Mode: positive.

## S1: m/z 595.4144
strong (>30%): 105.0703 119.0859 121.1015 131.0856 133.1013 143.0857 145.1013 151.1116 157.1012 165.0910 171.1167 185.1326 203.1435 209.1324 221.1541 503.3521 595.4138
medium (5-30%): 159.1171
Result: Candidate ion formulas, none certain: C41H55O3+ 0.79. If right, neutral C41H54O3, [M+H]+. Assuming C41H55O3+: main product ions: 503.3521 C34H47O3+, 221.1541 C14H21O2+, 209.1324 C16H17+, 203.1435 C14H19O+, 185.1326 C14H17+, 171.1167 C13H15+, 165.0910 C10H13O2+, 159.1171 C12H15+, 157.1012 C12H13+, 151.1116 C10H15O+, 143.0857 C11H11+, 131.0856 C10H11+, 119.0859 C9H11+, 105.0703 C8H9+. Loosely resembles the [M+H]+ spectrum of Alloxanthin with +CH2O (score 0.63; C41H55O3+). RT 13.0 min.

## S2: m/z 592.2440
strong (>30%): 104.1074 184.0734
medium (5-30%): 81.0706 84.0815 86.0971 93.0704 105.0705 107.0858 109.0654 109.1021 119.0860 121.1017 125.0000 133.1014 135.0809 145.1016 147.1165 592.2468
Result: Small ions: 135.0809 C9H11O+, 119.0860 C9H11+, 109.0654 C7H9O+, 107.0858 C8H11+, 105.0705 C8H9+, 104.1074 C5H14NO+, 93.0704 C7H9+, 86.0971 C5H12N+, 84.0815 C5H10N+, 81.0706 C6H9+. Candidate ion formulas, none certain: C26H44NO10P2+ 0.28; C35H34N3O6+ 0.09. RT 9.0 min.

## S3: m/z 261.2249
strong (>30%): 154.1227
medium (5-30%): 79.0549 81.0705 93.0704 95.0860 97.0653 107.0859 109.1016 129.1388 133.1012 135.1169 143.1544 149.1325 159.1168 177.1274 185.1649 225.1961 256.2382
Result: No confident match or formula. RT 6.2 min.

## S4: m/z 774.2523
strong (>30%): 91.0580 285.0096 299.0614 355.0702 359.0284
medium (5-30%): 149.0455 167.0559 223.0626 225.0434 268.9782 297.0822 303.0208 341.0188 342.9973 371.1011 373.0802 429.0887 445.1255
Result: Reads as siloxane background ion. RT 12.8 min.

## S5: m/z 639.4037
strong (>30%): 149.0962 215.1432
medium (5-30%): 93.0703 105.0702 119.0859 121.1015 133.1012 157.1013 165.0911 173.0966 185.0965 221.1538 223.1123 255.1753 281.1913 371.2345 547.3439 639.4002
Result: Tentative composition C42H55O5+. RT 12.4 min.
Annotated peaks: 639.4002: C42H55O5+ precursor; 547.3439: C35H47O5+ loss of C7H8; 281.1913: C20H25O+; 255.1753: C18H23O+; 223.1123: C16H15O+; 221.1538: C14H21O2+; 215.1432: C15H19O+; 185.0965: C13H13O+; 173.0966: C12H13O+; 165.0911: C10H13O2+; 157.1013: C12H13+; 149.0962: C10H13O+; 119.0859: C9H11+; 105.0702: C8H9+; 93.0703: C7H9+

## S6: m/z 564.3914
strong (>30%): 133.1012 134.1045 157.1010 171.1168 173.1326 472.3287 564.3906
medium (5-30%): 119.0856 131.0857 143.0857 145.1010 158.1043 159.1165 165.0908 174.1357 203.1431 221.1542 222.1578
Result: Ion C40H51O2+, likely [M+H]+ of C40H50O2; structure open. Class: Prenol lipids. What was isolated is the M+1 isotope of that ion. RT 13.0 min.

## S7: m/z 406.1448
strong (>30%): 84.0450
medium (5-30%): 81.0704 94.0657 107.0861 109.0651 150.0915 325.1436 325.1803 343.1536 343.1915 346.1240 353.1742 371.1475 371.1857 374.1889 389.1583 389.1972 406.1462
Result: Small ions: 150.0915 C9H12NO+, 109.0651 C7H9O+, 107.0861 C8H11+, 94.0657 C6H8N+, 84.0450 C4H6NO+, 81.0704 C6H9+. Candidate ion formulas, none certain: C24H21FNO4+ 0.10. RT 6.9 min.

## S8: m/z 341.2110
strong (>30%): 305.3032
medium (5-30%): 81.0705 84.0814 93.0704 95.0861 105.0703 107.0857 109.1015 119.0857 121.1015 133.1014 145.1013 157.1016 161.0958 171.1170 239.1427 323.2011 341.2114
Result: Mass differences fit H2O to 323.2011. Small ions: 171.1170 C13H15+, 157.1016 C12H13+, 119.0857 C9H11+, 109.1015 C8H13+, 107.0857 C8H11+, 105.0703 C8H9+, 95.0861 C7H11+, 93.0704 C7H9+, 84.0814 C5H10N+, 81.0705 C6H9+. RT 9.8 min.

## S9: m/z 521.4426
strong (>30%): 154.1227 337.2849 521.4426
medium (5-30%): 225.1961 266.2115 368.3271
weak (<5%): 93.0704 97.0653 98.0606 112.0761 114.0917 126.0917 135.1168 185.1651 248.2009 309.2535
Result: Small ions: 154.1227 C9H16NO+. Candidate ion formulas, none certain: C30H57N4O3+ 0.43. RT 6.2 min.

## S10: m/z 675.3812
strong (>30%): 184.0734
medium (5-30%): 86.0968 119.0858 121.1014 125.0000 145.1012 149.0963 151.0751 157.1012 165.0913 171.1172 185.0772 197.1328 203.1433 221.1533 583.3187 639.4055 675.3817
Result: Mass differences fit HCl to 639.4055. Small ions: 171.1172 C13H15+, 157.1012 C12H13+, 149.0963 C10H13O+, 119.0858 C9H11+, 86.0968 C5H12N+. RT 10.4 min.

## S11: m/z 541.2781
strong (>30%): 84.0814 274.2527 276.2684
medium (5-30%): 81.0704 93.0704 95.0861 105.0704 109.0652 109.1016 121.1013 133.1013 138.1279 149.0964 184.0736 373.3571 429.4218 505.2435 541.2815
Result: Small ions: 149.0964 C10H13O+, 138.1279 C9H16N+, 109.1016 C8H13+, 109.0652 C7H9O+, 105.0704 C8H9+, 95.0861 C7H11+, 93.0704 C7H9+, 84.0814 C5H10N+, 81.0704 C6H9+. RT 9.4 min.

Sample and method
Source given for the study: environmental samples
Instrument: Q Exactive
Preparation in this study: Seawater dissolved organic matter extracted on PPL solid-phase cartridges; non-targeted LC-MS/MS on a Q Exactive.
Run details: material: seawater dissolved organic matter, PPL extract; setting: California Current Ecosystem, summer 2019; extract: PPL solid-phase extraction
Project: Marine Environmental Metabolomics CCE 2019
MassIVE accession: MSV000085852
